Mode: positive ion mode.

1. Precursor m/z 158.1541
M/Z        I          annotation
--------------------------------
55.935     12
57.071     16         C4H9+ loss of C5H11NO
74.061     3          C3H8NO+ loss of C6H12
88.076     8          C4H10NO+ loss of C5H10
90.948     2
97.008     3
102.092    41         C5H12NO+ loss of C4H8
106.992    4
125.003    9
128.951    9
135.945    4
146.961    7
153.956    4
158.154    100        C9H20NO+ (precursor)
Annotation?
Likely formula C9H19NO ([M+H]+, ion C9H20NO+). Estimated probability 0.88. Retention time: 434 s.
Candidates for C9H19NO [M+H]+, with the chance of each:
  3-methyl-N-(2-methylpropyl)butanamide, CC(C)CNC(=O)CC(C)C (0.06)
  N-(2-methylpropyl)pentanamide, CCCCC(=O)NCC(C)C (0.06)
  N,N-dibutylformamide, CCCCN(C=O)CCCC (0.05)
  not listed (0.83)

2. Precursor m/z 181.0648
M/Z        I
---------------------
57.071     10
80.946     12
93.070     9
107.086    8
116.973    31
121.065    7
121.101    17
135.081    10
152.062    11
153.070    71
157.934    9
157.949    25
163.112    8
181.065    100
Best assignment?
Ion formula probably C13H9O+. Retention time: 460 s.

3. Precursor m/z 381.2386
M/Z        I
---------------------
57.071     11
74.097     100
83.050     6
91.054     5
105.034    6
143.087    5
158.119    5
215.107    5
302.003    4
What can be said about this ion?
Tentative formulas, best first: C20H33N2O5+, score 0.85. Top candidate: [M+H]+ of C20H32N2O5. Assuming C20H33N2O5+: fragment formulas: 105.034 C7H5O+, 91.054 C7H7+, 83.050 C5H7O+, 74.097 C4H12N+, 57.071 C4H9+. Retention time: 463 s.

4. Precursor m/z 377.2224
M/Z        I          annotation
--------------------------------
57.071     100        C4H9+
74.097     11         C4H12N+
222.114    8
223.123    47         C15H15N2+ loss of C9H14O2
249.102    53         C16H13N2O+ loss of C8H16O
292.152    6
299.164    4
335.175    58
377.225    27         C24H29N2O2+ (precursor)
Which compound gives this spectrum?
Ion formula probably C24H29N2O2+. Estimated probability 0.87. Retention time: 422 s.

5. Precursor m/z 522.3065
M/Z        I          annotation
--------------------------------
57.071     10         C4H9+
74.097     100        C4H12N+
What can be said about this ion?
Ion formula probably C28H44NO8+. Estimated probability 0.56. Retention time: 453 s.

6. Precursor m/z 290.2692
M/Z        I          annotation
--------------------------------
56.050     11         C3H6N+
57.070     6          C4H9+
58.066     9          C3H8N+
60.045     7          C2H6NO+
71.086     5          C5H11+
74.061     14         C3H8NO+
85.102     3          C6H13+
88.076     19         C4H10NO+
122.081    9          C4H12NO3+ loss of C12H24
217.874    10
242.248    59         C15H32NO+ loss of CH4O2
272.258    3
290.269    100        C16H36NO3+ (precursor)
What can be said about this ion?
Likely formula C16H35NO3 ([M+H]+, ion C16H36NO3+). Estimated probability 0.88. Retention time: 424 s.
Candidates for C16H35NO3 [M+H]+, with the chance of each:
  N,N-bis(2-hydroxyethyl)dodecan-1-amine oxide, CCCCCCCCCCCC[N+]([O-])(CCO)CCO (0.49)
  not listed (0.51)

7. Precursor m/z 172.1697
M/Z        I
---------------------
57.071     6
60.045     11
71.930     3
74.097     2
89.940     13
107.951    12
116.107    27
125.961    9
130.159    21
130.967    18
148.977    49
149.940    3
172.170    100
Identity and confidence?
The ion is C10H22NO+. Retention time: 452 s.

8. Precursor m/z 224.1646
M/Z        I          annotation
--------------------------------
136.076    4          C8H10NO+ loss of C5H12O
150.092    4          C9H12NO+ loss of C4H10O
152.107    4          C9H14NO+ loss of C4H8O
155.975    10
159.945    3
163.099    6
164.107    31         C10H14NO+ loss of C3H8O
177.957    6
178.122    5          C11H16NO+ loss of C2H6O
200.972    6
206.154    80         C13H20NO+ loss of H2O
224.165    100        C13H22NO2+ (precursor)
What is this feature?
Likely formula C13H21NO2 ([M+H]+, ion C13H22NO2+). Estimated probability 0.85. Retention time: 436 s.

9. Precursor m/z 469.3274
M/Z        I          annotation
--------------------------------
57.071     10         C4H9+
74.097     100        C4H12N+
140.947    5
177.180    5
209.903    6
218.160    22
259.795    5
325.054    6
Annotation?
Ion formula probably C25H45N2O6+. Estimated probability 0.52. Retention time: 453 s.

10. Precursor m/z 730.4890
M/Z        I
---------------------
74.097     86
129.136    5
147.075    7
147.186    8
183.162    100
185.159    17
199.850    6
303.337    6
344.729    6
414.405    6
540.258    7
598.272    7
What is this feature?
Small ions: 74.097 C4H12N+. Tentative formulas, best first: C42H68NO9+, score 0.41. Retention time: 441 s.

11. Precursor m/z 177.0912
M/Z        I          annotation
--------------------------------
55.935     9
94.900     9
128.951    16
131.086    20         C10H11+ loss of CH2O2
135.926    20
146.962    12
153.937    33
159.081    100        C11H11O+ loss of H2O
171.947    4
177.091    54         C11H13O2+ (precursor)
What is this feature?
Likely formula C11H12O2 ([M+H]+, ion C11H13O2+). Estimated probability 0.85. Retention time: 427 s.

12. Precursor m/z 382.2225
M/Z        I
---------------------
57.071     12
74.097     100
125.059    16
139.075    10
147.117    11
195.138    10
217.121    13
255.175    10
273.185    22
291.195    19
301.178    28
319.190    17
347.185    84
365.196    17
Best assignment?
The ion is C20H32NO6+. Retention time: 446 s.

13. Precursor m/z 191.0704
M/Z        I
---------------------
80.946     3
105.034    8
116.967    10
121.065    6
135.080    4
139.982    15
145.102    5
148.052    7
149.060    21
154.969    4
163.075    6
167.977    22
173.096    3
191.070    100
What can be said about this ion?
Ion formula probably C11H11O3+. This scan alone may not settle the call. Retention time: 463 s.

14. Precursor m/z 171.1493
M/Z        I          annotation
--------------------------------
55.055     9          C4H7+ loss of C5H12N2O
72.045     93         C3H6NO+ loss of C6H13N
83.086     26         C6H11+ loss of C3H8N2O
89.072     99         C3H9N2O+ loss of C6H10
89.940     17
107.951    12
125.961    11
130.967    22
143.086    8
148.977    56
156.094    11
171.149    100        C9H19N2O+ (precursor)
What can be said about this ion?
Likely formula C9H18N2O ([M+H]+, ion C9H19N2O+). Estimated probability 0.88. Retention time: 425 s.
Candidates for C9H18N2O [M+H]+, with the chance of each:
  3-Cyclohexyl-1,1-dimethylurea, CN(C)C(=O)NC1CCCCC1 (0.49)
  not listed (0.51)

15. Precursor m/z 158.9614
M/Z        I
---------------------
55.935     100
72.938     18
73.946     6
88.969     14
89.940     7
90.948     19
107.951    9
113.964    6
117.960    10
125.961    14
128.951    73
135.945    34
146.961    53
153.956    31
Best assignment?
Reads as inorganic or metal-containing ion. Estimated probability 0.80. Retention time: 434 s.

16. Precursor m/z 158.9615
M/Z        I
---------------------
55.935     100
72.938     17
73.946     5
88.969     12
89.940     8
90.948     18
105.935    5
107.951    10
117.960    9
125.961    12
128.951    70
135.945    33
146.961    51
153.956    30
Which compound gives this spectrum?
Reads as inorganic or metal-containing ion. Estimated probability 0.80. Retention time: 456 s.

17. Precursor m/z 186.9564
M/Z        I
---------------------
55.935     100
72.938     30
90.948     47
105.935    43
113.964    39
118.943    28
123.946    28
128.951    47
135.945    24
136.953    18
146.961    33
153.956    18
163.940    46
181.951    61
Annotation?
Reads as inorganic or metal-containing ion. Estimated probability 0.80. Retention time: 446 s.

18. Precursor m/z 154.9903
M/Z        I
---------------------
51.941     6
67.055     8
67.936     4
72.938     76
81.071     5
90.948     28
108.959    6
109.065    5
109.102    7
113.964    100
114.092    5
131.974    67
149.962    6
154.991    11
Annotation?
Reads as inorganic or metal-containing ion. Estimated probability 0.80. Retention time: 451 s.

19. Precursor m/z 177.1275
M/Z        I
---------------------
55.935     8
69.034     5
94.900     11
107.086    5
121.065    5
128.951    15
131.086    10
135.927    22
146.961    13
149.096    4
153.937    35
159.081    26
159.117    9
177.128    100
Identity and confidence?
Likely formula C12H16O ([M+H]+, ion C12H17O+). Retention time: 426 s.

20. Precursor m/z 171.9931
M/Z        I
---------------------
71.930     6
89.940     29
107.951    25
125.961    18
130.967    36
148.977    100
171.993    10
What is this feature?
Reads as inorganic or metal-containing ion. Estimated probability 0.80. Retention time: 461 s.

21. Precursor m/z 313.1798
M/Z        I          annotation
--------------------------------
145.065    6          C10H9O+ loss of C10H16O2
157.102    10         C12H13+ loss of C8H12O3
159.081    100        C11H11O+ loss of C9H14O2
169.101    5          C13H13+ loss of C7H12O3
171.117    5          C13H15+ loss of C7H10O3
183.117    7          C14H15+ loss of C6H10O3
185.096    47         C13H13O+ loss of C7H12O2
197.096    6          C14H13O+ loss of C6H12O2
211.111    13
217.764    10
252.151    8
253.122    5
267.174    13         C19H23O+ loss of CH2O2
313.180    84         C20H25O3+ (precursor)
Which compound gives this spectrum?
Likely formula C20H24O3 ([M+H]+, ion C20H25O3+). Estimated probability 0.80. Retention time: 444 s.
Candidates, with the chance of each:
  C=C(C)c1ccc2c(c1)C(=O)CC1C(C)(C(=O)O)CCCC21C as [M+H]+ (in silico) (0.09)
  15-Hydroxy-7-oxodehydroabietic acid, CC(C)(O)c1ccc2c(c1)C(=O)CC1C(C)(C(=O)O)CCCC21C as [M+H-H2O]+ (0.08)
  not listed (0.83)

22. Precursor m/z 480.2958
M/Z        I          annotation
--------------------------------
57.071     11         C4H9+
74.097     100        C4H12N+
216.810    11
216.837    10
303.313    4
What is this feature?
Ion formula probably C26H42NO7+. This ion alone may not settle the call. Estimated probability 0.77. Retention time: 451 s.

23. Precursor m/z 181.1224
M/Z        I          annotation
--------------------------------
81.070     4          C6H9+ loss of C5H8O2
93.070     7          C7H9+ loss of C4H8O2
95.086     9          C7H11+ loss of C4H6O2
107.086    16         C8H11+ loss of C3H6O2
116.973    3
121.101    13         C9H13+ loss of C2H4O2
123.081    3          C8H11O+ loss of C3H6O
125.060    2          C7H9O2+ loss of C4H8
135.117    32         C10H15+ loss of CH2O2
139.076    7          C8H11O2+ loss of C3H6
145.101    7          C11H13+ loss of 2 H2O
157.948    5
163.112    25         C11H15O+ loss of H2O
181.122    100        C11H17O2+ (precursor)
Identity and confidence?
[M+H]+ of C11H16O2, probably Dihydroactinidiolide, CC1(C)CCCC2(C)OC(=O)C=C12. Likely class: Benzofurans. Estimated probability 0.83. Retention time: 422 s.
Candidates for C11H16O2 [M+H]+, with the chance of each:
  Dihydroactinidiolide, CC1(C)CCCC2(C)OC(=O)C=C12 (0.83)
  not listed (0.17)

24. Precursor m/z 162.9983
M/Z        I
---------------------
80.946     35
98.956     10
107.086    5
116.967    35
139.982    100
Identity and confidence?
Reads as inorganic or metal-containing ion. Estimated probability 0.80. Retention time: 439 s.

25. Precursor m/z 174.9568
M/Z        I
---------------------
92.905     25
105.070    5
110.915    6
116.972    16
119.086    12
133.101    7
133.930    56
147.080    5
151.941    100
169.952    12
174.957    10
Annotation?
Reads as inorganic or metal-containing ion. Estimated probability 0.80. Retention time: 432 s.

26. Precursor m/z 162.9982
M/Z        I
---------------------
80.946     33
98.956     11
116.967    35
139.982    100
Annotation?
Reads as inorganic or metal-containing ion. Estimated probability 0.80. Retention time: 461 s.

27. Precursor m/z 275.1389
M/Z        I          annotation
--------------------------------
58.066     8          C3H8N+
86.061     11         C4H8NO+ loss of C11H11NO2
93.071     5          C7H9+ loss of C8H10N2O3
105.034    100        C7H5O+ loss of C8H14N2O2
119.086    5          C9H11+ loss of C6H8N2O3
125.107    6          C7H13N2+ loss of C8H6O3
145.101    5          C11H13+ loss of C4H6N2O3
153.102    11         C8H13N2O+ loss of C7H6O2
173.131    5
183.117    6          C14H15+ loss of CH4N2O3
187.112    6          C13H15O+ loss of C2H4N2O2
215.106    9          C14H15O2+ loss of CH4N2O
229.123    6
229.159    6
What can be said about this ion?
Ion formula probably C15H19N2O3+. This ion alone may not settle the call. Estimated probability 0.75. Retention time: 450 s.

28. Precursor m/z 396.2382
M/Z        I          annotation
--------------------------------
57.071     7          C4H9+
74.097     100        C4H12N+
83.050     21         C5H7O+
303.333    7
What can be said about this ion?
Ion formula probably C21H34NO6+. This scan alone may not settle the call. Estimated probability 0.73. Retention time: 453 s.

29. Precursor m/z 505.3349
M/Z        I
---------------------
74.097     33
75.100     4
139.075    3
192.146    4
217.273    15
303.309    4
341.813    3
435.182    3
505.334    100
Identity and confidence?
The ion is C24H50NaO9+. This ion alone may not settle the call. Retention time: 419 s.

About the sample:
Source given for the study: environmental samples
Instrument: Q Exactive HF
Preparation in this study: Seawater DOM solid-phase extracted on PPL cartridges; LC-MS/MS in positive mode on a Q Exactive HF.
Material: seawater dissolved organic matter
Setting: incubation experiment E2
Method: LC-MS/MS positive mode, Q Exactive HF
Extract: PPL solid-phase extraction
Title: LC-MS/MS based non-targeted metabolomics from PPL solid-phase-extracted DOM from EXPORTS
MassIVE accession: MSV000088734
